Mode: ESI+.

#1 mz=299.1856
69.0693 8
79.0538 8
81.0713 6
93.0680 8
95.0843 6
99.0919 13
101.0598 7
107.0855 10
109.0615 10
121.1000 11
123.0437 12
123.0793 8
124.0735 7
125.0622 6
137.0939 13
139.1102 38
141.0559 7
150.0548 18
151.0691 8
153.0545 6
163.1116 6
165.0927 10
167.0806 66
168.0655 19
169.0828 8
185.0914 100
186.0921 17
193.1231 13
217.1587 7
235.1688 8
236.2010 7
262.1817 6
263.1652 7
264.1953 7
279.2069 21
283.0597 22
Ion formula probably C16H27O5+. Much of the strong signal is not assigned to this ion. Retention time: 248 s.

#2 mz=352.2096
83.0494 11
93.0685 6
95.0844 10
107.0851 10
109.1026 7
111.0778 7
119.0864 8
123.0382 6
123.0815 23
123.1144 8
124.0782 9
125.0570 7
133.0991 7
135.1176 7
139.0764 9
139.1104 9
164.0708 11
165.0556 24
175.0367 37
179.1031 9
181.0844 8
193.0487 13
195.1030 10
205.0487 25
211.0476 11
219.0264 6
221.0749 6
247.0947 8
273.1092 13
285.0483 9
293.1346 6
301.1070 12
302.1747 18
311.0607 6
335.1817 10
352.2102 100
Neutral losses: NH3 to 335.1817, C3H9N to 293.1346. Low-mass fragments fit 107.0851 C8H11+, 95.0844 C7H11+, 83.0494 C5H7O+. Retention time: 249 s.

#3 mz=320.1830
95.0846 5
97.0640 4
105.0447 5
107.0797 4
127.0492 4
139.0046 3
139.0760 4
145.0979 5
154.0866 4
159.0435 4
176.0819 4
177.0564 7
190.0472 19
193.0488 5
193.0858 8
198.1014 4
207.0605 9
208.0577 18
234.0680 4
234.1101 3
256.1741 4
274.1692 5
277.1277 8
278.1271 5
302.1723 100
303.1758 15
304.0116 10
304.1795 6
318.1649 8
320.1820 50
Ion formula probably C16H27NNaO4+. Estimated probability 0.77. Retention time: 252 s.
Annotated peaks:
320.1820 C16H27NNaO4+ (precursor)
302.1723 C16H25NNaO3+
208.0577 C8H11NNaO4+
193.0858 C11H13O3+
190.0472 C8H9NNaO3+
97.0640 C6H9O+
95.0846 C7H11+

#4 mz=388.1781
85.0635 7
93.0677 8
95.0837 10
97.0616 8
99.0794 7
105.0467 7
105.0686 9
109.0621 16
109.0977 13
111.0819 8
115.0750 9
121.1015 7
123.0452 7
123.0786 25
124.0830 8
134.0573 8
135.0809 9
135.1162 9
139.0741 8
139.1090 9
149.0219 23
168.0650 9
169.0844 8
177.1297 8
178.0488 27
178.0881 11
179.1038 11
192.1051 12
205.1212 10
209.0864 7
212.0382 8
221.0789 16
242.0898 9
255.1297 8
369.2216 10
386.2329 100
Low-mass fragments fit 168.0650 C8H10NO3+, 135.1162 C10H15+, 115.0750 C6H11O2+, 105.0686 C8H9+. Retention time: 252 s.

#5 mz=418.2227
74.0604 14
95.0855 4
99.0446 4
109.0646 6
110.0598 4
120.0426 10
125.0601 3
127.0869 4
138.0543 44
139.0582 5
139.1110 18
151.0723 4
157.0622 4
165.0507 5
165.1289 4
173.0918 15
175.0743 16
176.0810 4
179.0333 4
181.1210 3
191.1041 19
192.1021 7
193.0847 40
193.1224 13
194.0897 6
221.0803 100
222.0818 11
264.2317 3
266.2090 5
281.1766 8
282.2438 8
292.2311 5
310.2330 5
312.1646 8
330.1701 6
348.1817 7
Ion formula probably C23H32NO6+. Estimated probability 0.83. Retention time: 255 s.
Annotated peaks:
266.2090 C16H28NO2+
221.0803 C12H13O4+
193.0847 C11H13O3+
175.0743 C11H11O2+
139.1110 C9H15O+
138.0543 C7H8NO2+
109.0646 C7H9O+
95.0855 C7H11+
74.0604 C3H8NO+

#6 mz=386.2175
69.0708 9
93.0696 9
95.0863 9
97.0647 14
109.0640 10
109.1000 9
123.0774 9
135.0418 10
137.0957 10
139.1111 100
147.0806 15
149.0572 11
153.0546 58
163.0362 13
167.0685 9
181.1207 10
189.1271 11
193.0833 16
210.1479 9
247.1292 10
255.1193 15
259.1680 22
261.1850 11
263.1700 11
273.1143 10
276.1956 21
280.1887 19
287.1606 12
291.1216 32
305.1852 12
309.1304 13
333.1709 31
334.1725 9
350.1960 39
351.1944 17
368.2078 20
Ion formula probably C19H32NO7+. Estimated probability 0.68. Retention time: 259 s.
Annotated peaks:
350.1960 C19H28NO5+
309.1304 C16H21O6+
291.1216 C16H19O5+
280.1887 C16H26NO3+
276.1956 C17H26NO2+
259.1680 C17H23O2+
210.1479 C12H20NO2+
189.1271 C13H17O+
181.1207 C11H17O2+
167.0685 C9H11O3+
153.0546 C8H9O3+
147.0806 C10H11O+
139.1111 C9H15O+
137.0957 C9H13O+
109.1000 C8H13+
109.0640 C7H9O+
97.0647 C6H9O+
93.0696 C7H9+

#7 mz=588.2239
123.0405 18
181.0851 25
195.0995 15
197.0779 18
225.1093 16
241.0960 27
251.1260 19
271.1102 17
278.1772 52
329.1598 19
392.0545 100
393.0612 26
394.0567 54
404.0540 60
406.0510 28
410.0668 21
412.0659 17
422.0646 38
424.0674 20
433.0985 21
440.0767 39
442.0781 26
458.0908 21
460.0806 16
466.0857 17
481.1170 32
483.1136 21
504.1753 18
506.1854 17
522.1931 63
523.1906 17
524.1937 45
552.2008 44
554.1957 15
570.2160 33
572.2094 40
Neutral losses: 2 H2O to 552.2008. Ranked ion formulas (unconfirmed): C29H36FN3O7P+, score 0.10. Retention time: 259 s.

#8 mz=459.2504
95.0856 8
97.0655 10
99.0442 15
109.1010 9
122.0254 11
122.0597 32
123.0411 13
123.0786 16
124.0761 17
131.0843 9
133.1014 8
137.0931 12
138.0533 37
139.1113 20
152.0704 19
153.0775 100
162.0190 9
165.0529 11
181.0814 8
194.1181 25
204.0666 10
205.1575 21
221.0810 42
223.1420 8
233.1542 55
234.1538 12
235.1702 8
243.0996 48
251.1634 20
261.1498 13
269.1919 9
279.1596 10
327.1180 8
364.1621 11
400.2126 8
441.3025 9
Low-mass fragments fit 152.0704 C8H10NO2+, 139.1113 C9H15O+, 131.0843 C10H11+, 122.0597 C7H8NO+, 109.1010 C8H13+, 99.0442 C5H7O2+, 95.0856 C7H11+. Retention time: 261 s.

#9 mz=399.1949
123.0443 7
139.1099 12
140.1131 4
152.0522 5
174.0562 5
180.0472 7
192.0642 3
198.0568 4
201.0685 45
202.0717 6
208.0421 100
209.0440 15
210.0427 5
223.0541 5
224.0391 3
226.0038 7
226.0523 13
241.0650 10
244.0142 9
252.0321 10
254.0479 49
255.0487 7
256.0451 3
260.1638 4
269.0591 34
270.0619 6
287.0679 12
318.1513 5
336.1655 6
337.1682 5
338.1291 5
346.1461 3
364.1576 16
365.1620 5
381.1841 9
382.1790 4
Ion C19H31N2O5S+, likely [M+H]+ of C19H30N2O5S; structure open. Estimated probability 0.76. Retention time: 263 s.
Annotated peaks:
381.1841 C19H29N2O4S+
364.1576 C19H26NO4S+
318.1513 C18H24NO2S+
287.0679 C11H15N2O5S+
260.1638 C16H22NO2+
254.0479 C11H12NO4S+
226.0523 C10H12NO3S+
210.0427 C6H12NO5S+
208.0421 C10H10NO2S+
180.0472 C9H10NOS+
152.0522 C8H10NS+

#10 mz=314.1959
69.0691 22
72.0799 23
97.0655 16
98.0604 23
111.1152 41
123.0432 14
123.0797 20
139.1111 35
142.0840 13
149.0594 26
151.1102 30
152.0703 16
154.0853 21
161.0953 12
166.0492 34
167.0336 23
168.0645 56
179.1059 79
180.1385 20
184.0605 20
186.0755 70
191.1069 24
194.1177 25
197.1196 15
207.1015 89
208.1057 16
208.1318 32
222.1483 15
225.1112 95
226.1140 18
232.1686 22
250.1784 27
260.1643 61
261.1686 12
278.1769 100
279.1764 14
Ion C16H28NO5+, likely [M+H]+ of C16H27NO5; structure open. Estimated probability 0.76. Retention time: 264 s.
Possible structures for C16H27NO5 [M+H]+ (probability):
0.07 Euvesperin A, CCCCCCC(C)(O)C(=O)C12OC1C(O)(C(C)C)NC2=O
0.04 Euvesperin B, CCCCCCC1(C)OC2C(O)(C(=O)NC2(O)C(C)C)C1=O
0.89 other
Annotated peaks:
260.1643 C16H22NO2+
250.1784 C15H24NO2+
232.1686 C15H22NO+
225.1112 C12H17O4+
222.1483 C13H20NO2+
208.1318 C12H18NO2+
197.1196 C14H15N+•
186.0755 C8H12NO4+
184.0605 C8H10NO4+
179.1059 C11H15O2+
168.0645 C8H10NO3+
167.0336 C8H7O4+
166.0492 C8H8NO3+
161.0953 C11H13O+
154.0853 C8H12NO2+
152.0703 C8H10NO2+
151.1102 C10H15O+
149.0594 C9H9O2+
139.1111 C9H15O+
98.0604 C5H8NO+
72.0799 C4H10N+
69.0691 C5H9+

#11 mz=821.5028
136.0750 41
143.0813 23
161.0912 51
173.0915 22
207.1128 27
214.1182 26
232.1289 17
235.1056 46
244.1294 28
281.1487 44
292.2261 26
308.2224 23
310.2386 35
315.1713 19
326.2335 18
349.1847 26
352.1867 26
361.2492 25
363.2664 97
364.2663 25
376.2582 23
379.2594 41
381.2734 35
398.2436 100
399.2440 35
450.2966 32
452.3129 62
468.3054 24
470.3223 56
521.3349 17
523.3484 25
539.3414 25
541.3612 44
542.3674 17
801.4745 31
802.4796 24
Ion C41H69N6O11+, likely [M+H]+ of C41H68N6O11; structure open. Estimated probability 0.75. Retention time: 265 s.
Possible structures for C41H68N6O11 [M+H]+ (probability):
0.38 CCCCCCCCCC(O)CCCC(=O)NC(C(=O)NC(C)C(=O)NC(C)C(=O)NC(C)C(=O)NC(Cc1ccc(O)cc1)C(=O)NC(C(=O)O)C(C)C)C(C)O
0.62 other
Annotated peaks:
802.4796 C41H66N6O10+•
541.3612 C32H49N2O5+
521.3349 C32H45N2O4+
468.3054 C24H42N3O6+
452.3129 C29H42NO3+
376.2582 C21H34N3O3+
363.2664 C26H35O+
310.2386 C21H30N2+•
308.2224 C21H28N2+•
292.2261 C18H30NO2+
232.1289 C9H18N3O4+
214.1182 C9H16N3O3+
207.1128 C11H15N2O2+
173.0915 C7H13N2O3+
161.0912 C6H13N2O3+
143.0813 C6H11N2O2+
136.0750 C8H10NO+

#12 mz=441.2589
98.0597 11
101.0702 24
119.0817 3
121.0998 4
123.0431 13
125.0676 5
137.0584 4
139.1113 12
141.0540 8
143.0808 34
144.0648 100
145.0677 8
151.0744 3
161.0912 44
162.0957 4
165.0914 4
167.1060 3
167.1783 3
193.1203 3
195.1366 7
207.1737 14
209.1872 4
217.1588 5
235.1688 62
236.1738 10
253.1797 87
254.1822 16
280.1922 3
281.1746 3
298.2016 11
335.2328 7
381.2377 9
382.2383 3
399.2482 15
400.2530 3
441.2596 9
Ion formula probably C22H37N2O7+. Estimated probability 0.59. Retention time: 265 s.
Annotated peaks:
441.2596 C22H37N2O7+ (precursor)
399.2482 C20H35N2O6+
381.2377 C20H33N2O5+
335.2328 C19H31N2O3+
298.2016 C19H26N2O+•
253.1797 C15H25O3+
235.1688 C15H23O2+
207.1737 C14H23O+
195.1366 C12H19O2+
161.0912 C6H13N2O3+
144.0648 C6H10NO3+
143.0808 C6H11N2O2+
141.0540 C7H9O3+
139.1113 C9H15O+
101.0702 C4H9N2O+
98.0597 C5H8NO+

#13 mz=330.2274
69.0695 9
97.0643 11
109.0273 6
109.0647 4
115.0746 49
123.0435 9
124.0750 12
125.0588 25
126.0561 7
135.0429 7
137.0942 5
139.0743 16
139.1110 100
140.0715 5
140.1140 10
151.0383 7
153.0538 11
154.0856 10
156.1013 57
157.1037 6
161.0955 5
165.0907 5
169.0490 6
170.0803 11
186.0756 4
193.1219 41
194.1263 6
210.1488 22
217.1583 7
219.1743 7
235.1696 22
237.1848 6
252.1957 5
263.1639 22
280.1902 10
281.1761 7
Ion formula probably C17H32NO5+. Estimated probability 0.86. Retention time: 272 s.
Annotated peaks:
280.1902 C16H26NO3+
263.1639 C16H23O3+
252.1957 C15H26NO2+
237.1848 C15H25O2+
219.1743 C15H23O+
217.1583 C15H21O+
210.1488 C12H20NO2+
186.0756 C8H12NO4+
170.0803 C8H12NO3+
169.0490 C8H9O4+
165.0907 C10H13O2+
161.0955 C11H13O+
156.1013 C8H14NO2+
154.0856 C8H12NO2+
153.0538 C8H9O3+
151.0383 C8H7O3+
139.1110 C9H15O+
139.0743 C8H11O2+
135.0429 C8H7O2+
125.0588 C7H9O2+
124.0750 C7H10NO+
115.0746 C6H11O2+
109.0647 C7H9O+
109.0273 C6H5O2+
97.0643 C6H9O+
69.0695 C5H9+

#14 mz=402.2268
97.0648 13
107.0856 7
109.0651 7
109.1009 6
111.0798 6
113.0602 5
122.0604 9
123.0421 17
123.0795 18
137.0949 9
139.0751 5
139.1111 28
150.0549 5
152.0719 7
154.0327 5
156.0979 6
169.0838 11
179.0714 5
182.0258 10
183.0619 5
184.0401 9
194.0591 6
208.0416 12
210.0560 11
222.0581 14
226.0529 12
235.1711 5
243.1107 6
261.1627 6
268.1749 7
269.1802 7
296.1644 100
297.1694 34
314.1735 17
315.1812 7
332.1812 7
Ion formula probably C23H32NO5+. Estimated probability 0.69. Retention time: 272 s.
Annotated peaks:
314.1735 C19H24NO3+
296.1644 C19H22NO2+
261.1627 C20H21+
194.0591 C13H8NO+
150.0549 C8H8NO2+
139.1111 C9H15O+
139.0751 C8H11O2+
137.0949 C9H13O+
122.0604 C7H8NO+
111.0798 C7H11O+
109.1009 C8H13+
109.0651 C7H9O+
107.0856 C8H11+
97.0648 C6H9O+

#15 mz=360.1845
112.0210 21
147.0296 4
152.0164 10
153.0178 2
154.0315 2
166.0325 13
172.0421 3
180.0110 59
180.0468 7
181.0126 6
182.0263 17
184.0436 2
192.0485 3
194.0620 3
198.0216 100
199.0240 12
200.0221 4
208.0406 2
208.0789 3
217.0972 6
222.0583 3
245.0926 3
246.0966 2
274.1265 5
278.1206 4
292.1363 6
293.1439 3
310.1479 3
Ranked ion formulas (unconfirmed): C17H30NO5S+, score 0.11. Retention time: 274 s.

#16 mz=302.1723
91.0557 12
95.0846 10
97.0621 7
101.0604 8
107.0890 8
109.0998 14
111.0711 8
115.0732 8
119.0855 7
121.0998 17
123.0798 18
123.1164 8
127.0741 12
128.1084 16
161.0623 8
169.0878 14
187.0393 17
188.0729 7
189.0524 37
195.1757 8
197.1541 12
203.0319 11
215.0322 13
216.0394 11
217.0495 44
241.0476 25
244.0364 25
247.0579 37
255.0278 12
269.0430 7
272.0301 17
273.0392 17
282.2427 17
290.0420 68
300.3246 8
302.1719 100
Ion formula C16H25NNaO3+; adduct and structure open. This ion alone may not settle the call. Much of the strong signal is not assigned to this ion. Retention time: 276 s.

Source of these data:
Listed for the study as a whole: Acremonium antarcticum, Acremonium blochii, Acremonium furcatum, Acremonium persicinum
Mass spectrometer: impact HD
Preparation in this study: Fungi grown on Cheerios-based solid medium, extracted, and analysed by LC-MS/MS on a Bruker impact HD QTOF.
Material: fungal culture extract
Medium: Cheerios-based medium
Project: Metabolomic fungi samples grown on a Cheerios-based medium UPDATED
